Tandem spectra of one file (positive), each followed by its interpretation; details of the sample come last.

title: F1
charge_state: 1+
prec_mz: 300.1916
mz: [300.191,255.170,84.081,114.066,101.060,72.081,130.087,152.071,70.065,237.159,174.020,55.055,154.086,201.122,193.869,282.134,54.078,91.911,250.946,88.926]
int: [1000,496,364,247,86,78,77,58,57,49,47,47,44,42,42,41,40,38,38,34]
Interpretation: Best ion formula, uncertain: C14H26N3O4+. This ion alone may not settle the call. It comes off at 0.5 min.
Fragment ions: 300.191 C14H26N3O4+ (precursor) | 255.170 C13H23N2O3+ (loss of CH3NO) | 154.086 C8H12NO2+ (loss of C6H14N2O2) | 152.071 C8H10NO2+ (loss of C6H16N2O2) | 130.087 C6H12NO2+ (loss of C8H14N2O2) | 114.066 C4H8N3O+ (loss of C10H18O3) | 101.060 C5H9O2+ (loss of C9H17N3O2) | 84.081 C5H10N+ | 72.081 C4H10N+ | 70.065 C4H8N+ | 55.055 C4H7+

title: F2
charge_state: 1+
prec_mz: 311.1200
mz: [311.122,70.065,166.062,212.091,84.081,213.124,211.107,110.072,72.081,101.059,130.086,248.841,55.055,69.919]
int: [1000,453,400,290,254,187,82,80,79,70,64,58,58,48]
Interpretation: By mass alone: 130.086 C6H12NO2+, 110.072 C5H8N3+, 84.081 C5H10N+, 72.081 C4H10N+, 70.065 C4H8N+, 55.055 C4H7+. It comes off at 0.5 min.

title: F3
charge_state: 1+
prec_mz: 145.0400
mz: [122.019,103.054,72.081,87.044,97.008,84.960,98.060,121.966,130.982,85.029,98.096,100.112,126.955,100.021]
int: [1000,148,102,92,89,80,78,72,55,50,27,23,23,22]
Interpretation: Unassigned. It comes off at 0.5 min.

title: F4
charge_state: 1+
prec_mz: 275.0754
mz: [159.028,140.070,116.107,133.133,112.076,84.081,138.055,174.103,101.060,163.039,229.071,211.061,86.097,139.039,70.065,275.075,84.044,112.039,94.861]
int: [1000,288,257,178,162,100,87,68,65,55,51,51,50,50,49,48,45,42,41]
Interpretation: Tentatively Deoxyinosine, O=c1[nH]cnc2c1ncn2C1CC(O)C(CO)O1 (C10H12N4O4, [M+Na]+). It comes off at 0.5 min.
Fragment ions: 275.075 C10H12N4NaO4+ (precursor) | 159.028 C5H4N4NaO+ (loss of C5H8O3) | 140.070 C7H10NO2+ (loss of C3H2N3NaO2) | 139.039 C7H7O3+ (loss of C3H5N4NaO) | 138.055 C7H8NO2+ (loss of C3H4N3NaO2) | 112.076 C6H10NO+ (loss of C4H2N3NaO3) | 112.039 C5H6NO2+ (loss of C5H6N3NaO2) | 101.060 C5H9O2+ (loss of C5H3N4NaO2) | 84.081 C5H10N+ (loss of C5H2N3NaO4) | 84.044 C4H6NO+ (loss of C6H6N3NaO3) | 70.065 C4H8N+
Possible structures for C10H12N4O4 [M+Na]+ (probability): Deoxyinosine, O=c1[nH]cnc2c1ncn2C1CC(O)C(CO)O1 (0.57) | other (0.43)

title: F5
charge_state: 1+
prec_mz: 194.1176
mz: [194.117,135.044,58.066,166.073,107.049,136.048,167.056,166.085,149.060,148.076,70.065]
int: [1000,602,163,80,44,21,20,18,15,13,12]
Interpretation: Tentatively (4-carboxyphenyl)methyl-trimethylazanium, C[N+](C)(C)Cc1ccc(C(=O)O)cc1 (C11H16NO2, [M]+). It comes off at 0.5 min.
Fragment ions: 194.117 C11H16NO2+ (precursor) | 135.044 C8H7O2+ (loss of C3H9N) | 107.049 C7H7O+ (loss of C4H9NO) | 58.066 C3H8N+ (loss of C8H8O2)
Possible structures for C11H16NO2 [M]+ (probability): (4-carboxyphenyl)methyl-trimethylazanium, C[N+](C)(C)Cc1ccc(C(=O)O)cc1 (0.56) | (3-carboxyphenyl)methyl-trimethylazanium, C[N+](C)(C)Cc1cccc(C(=O)O)c1 (0.06) | other (0.38)

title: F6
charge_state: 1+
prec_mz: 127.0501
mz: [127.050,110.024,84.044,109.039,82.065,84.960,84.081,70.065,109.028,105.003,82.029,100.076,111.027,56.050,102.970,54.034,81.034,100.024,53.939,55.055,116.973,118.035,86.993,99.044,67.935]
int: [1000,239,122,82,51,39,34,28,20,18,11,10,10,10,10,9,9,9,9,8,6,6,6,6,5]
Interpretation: Likely Thymine, Cc1cnc(O)nc1O (C5H6N2O2, [M+H]+). Likely class: Diazines. It comes off at 0.5 min.
Fragment ions: 127.050 C5H7N2O2+ (precursor) | 110.024 C5H4NO2+ (loss of NH3) | 109.039 C5H5N2O+ (loss of H2O) | 84.044 C4H6NO+ (loss of HNCO) | 82.029 C4H4NO+ (loss of CH3NO) | 56.050 C3H6N+ (loss of C2HNO2)
Possible structures for C5H6N2O2 [M+H]+ (probability): Thymine, Cc1cnc(O)nc1O (0.88) | other (0.12)

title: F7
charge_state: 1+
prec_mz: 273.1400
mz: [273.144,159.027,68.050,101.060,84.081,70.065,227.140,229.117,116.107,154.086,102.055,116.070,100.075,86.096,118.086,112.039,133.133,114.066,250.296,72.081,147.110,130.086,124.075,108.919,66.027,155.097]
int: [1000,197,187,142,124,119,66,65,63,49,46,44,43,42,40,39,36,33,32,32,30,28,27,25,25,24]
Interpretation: By mass alone: 118.086 C5H12NO2+, 116.107 C6H14NO+, 116.070 C5H10NO2+, 102.055 C4H8NO2+, 100.075 C5H10NO+, 84.081 C5H10N+, 72.081 C4H10N+, 70.065 C4H8N+, 68.050 C4H6N+. It comes off at 0.5 min.

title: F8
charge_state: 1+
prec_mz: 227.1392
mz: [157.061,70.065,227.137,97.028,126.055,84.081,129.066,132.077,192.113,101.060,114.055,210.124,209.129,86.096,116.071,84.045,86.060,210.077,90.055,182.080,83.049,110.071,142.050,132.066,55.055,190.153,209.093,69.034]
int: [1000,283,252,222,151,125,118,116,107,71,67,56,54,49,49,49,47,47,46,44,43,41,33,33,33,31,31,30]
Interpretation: Likely pentobarbital, CCCC(C)C1(CC)C(=O)NC(=O)NC1=O (C11H18N2O3, [M+H]+). It comes off at 0.5 min.
Fragment ions: 227.137 C11H19N2O3+ (precursor) | 209.129 C11H17N2O2+ (loss of H2O) | 182.080 C9H12NO3+ (loss of C2H7N) | 157.061 C6H9N2O3+ (piece *C1(CC)C(=O)NC(=O)NC1=O) | 129.066 C5H9N2O2+ (loss of C6H10O) | 126.055 C6H8NO2+ (loss of C5H11NO) | 116.071 C5H10NO2+ (loss of C6H9NO) | 114.055 C5H8NO2+ (loss of C6H11NO) | 101.060 C5H9O2+ (loss of C6H10N2O) | 97.028 C5H5O2+ (loss of C6H14N2O) | 90.055 C3H8NO2+ (loss of C8H11NO) | 86.096 C5H12N+ (loss of C6H7NO3) | 86.060 C4H8NO+ (loss of C7H11NO2) | 84.081 C5H10N+ (loss of C6H9NO3) | 84.045 C4H6NO+ (loss of C7H13NO2) | 83.049 C5H7O+ (loss of C6H12N2O2) | 70.065 C4H8N+ (loss of C7H11NO3)
Possible structures for C11H18N2O3 [M+H]+ (probability): pentobarbital, CCCC(C)C1(CC)C(=O)NC(=O)NC1=O (0.86) | other (0.14)

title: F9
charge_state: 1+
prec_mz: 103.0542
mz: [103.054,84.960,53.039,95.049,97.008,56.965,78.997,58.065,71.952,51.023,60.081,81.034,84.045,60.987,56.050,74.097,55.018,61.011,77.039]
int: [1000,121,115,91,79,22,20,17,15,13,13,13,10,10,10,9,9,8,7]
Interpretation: The ion is C8H7+. This scan alone may not settle the call. It comes off at 0.5 min.

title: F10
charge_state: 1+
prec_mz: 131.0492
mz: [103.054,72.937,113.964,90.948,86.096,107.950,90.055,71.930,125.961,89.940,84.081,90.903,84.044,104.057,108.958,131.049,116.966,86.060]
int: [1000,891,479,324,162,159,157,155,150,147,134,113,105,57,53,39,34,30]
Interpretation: Precursor loses CO to 103.054. By mass alone: 103.054 C8H7+, 84.081 C5H10N+. It comes off at 0.5 min.

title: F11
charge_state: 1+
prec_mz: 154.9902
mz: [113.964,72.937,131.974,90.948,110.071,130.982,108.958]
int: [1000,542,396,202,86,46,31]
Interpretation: Reads as inorganic or metal-containing ion. It comes off at 0.5 min.

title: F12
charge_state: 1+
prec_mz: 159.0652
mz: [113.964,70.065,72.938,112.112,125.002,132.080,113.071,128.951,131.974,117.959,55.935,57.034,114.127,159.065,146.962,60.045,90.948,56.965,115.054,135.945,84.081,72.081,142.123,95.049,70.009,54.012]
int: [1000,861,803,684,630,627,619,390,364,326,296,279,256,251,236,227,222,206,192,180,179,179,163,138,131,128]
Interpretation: Reads as inorganic or metal-containing ion. This scan alone may not settle the call. It comes off at 0.5 min.

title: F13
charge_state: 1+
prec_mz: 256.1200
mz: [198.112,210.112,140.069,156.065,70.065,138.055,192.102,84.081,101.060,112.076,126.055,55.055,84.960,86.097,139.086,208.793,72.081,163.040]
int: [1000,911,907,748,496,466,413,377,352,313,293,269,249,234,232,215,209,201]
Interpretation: By mass alone: 139.086 C7H11N2O+, 112.076 C6H10NO+, 86.097 C5H12N+, 84.081 C5H10N+, 72.081 C4H10N+, 70.065 C4H8N+. It comes off at 0.5 min.

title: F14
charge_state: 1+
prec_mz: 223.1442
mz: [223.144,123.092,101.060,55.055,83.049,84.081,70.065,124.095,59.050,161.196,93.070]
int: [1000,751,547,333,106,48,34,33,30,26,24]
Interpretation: Best ion formula, uncertain: C12H19N2O2+. It comes off at 0.5 min.
Fragment ions: 223.144 C12H19N2O2+ (precursor) | 123.092 C7H11N2+ (loss of C5H8O2) | 101.060 C5H9O2+ (loss of C7H10N2) | 84.081 C5H10N+ (loss of C7H9NO2) | 83.049 C5H7O+ (loss of C7H12N2O) | 70.065 C4H8N+ (loss of C8H11NO2) | 59.050 C3H7O+ (loss of C9H12N2O) | 55.055 C4H7+ (loss of C8H12N2O2)

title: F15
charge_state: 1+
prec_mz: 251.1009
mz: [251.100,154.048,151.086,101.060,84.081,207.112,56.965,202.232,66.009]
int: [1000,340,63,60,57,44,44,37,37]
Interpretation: Best ion formula, uncertain: C10H16N2NaO4+. This ion alone may not settle the call. It comes off at 0.5 min.
Fragment ions: 251.100 C10H16N2NaO4+ (precursor) | 154.048 C5H9NNaO3+ (loss of C5H7NO) | 151.086 C8H11N2O+ (loss of C2H5NaO3) | 101.060 C5H9O2+ (loss of C5H7N2NaO2) | 84.081 C5H10N+ (loss of C5H6NNaO4)

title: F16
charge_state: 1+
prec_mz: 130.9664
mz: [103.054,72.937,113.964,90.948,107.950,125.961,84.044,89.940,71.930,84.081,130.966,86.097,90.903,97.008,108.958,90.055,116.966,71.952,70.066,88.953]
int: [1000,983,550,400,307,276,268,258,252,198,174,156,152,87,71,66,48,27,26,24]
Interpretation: Reads as iron adduct ion (FeC2H5NO2+). It comes off at 0.5 min.

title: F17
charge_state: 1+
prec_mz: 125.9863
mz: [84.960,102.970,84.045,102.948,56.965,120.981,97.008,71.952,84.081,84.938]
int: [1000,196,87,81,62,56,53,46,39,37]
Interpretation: Reads as calcium adduct ion (CaC3H4NO2+). It comes off at 0.6 min.

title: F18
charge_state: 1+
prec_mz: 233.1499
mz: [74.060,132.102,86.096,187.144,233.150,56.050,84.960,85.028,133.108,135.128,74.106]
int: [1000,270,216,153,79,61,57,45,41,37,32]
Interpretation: C10H21N2O4+; most likely C10H20N2O4 as [M+H]+. No structure assigned. Likely class: Carboxylic acids and derivatives. It comes off at 0.6 min.
Fragment ions: 233.150 C10H21N2O4+ (precursor) | 187.144 C9H19N2O2+ (loss of CH2O2) | 132.102 C6H14NO2+ (loss of C4H7NO2) | 86.096 C5H12N+ (loss of C5H9NO4) | 85.028 C4H5O2+ (loss of C6H16N2O2) | 74.060 C3H8NO+ (loss of C7H13NO3) | 56.050 C3H6N+ (loss of C7H15NO4)
Possible structures for C10H20N2O4 [M+H]+ (probability): Threonylleucine, CC(C)CC(NC(=O)C(N)C(C)O)C(=O)O (0.30) | Thr-Ile, CCC(C)C(NC(=O)C(N)C(C)O)C(=O)O (0.10) | other (0.60)

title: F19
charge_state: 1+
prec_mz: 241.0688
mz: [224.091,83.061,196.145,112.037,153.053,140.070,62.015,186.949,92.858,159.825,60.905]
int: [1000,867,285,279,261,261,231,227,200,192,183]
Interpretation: Best ion formula, uncertain: C9H14NaO6+. This scan alone may not settle the call. It comes off at 0.6 min.

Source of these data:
Sample origin: Rattus
Acquired on: Q Exactive
Preparation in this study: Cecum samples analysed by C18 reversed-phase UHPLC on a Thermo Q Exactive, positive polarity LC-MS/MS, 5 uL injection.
Material: cecum
Method: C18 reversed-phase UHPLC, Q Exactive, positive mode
Data set: SEED - Rat Cecum
